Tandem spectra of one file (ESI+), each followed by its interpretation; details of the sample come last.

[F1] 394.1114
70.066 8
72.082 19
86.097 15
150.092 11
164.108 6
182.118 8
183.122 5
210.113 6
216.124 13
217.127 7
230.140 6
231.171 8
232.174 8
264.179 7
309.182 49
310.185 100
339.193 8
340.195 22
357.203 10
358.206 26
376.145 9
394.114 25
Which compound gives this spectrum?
Fragments with one fitting formula: 164.108 C10H14NO+, 150.092 C9H12NO+, 86.097 C5H12N+, 72.082 C4H10N+, 70.066 C4H8N+. Often a marker: 86.097 (leucine or isoleucine immonium); isomers are possible. RT 6.3 min.

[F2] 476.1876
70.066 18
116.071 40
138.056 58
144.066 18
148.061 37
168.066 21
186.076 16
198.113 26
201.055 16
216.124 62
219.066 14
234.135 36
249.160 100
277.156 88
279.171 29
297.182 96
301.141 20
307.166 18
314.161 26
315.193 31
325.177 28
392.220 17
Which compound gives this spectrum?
Formula candidates: C20H34N3O6S2+ (score 0.44, explains 100%); C19H30N3O11+ (score 0.26, explains 97%). Fragments with one fitting formula: 168.066 C8H10NO3+, 144.066 C6H10NO3+, 138.056 C7H8NO2+, 116.071 C5H10NO2+, 70.066 C4H8N+. Often a marker: 70.066 (proline immonium); isomers are possible. RT 6.3 min.

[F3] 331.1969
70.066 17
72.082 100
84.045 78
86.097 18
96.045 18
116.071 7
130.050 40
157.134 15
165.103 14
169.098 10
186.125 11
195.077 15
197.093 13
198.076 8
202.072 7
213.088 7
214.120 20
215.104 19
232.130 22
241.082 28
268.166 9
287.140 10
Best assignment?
Fragments with one fitting formula: 130.050 C5H8NO3+, 96.045 C5H6NO+, 86.097 C5H12N+, 84.045 C4H6NO+, 72.082 C4H10N+. Often a marker: 86.097 (leucine or isoleucine immonium), 84.045 (glutamate or glutamine fragment); isomers are possible. RT 6.3 min.

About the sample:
Source given for the study: cereal vinegar sediment (food)
MS platform: Q Exactive HF-X
Study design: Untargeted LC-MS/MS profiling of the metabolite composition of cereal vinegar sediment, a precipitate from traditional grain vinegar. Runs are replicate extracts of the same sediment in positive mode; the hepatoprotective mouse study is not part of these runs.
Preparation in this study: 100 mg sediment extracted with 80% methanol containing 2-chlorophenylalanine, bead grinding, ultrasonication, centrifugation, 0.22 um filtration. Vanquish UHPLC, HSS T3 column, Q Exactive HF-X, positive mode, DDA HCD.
This injection: method: positive mode, HSS T3, Q Exactive HF-X; material: cereal vinegar sediment; extract: 80% methanol
Data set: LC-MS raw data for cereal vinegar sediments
Tags: cereal vinegar sediment, LC-MS
MassIVE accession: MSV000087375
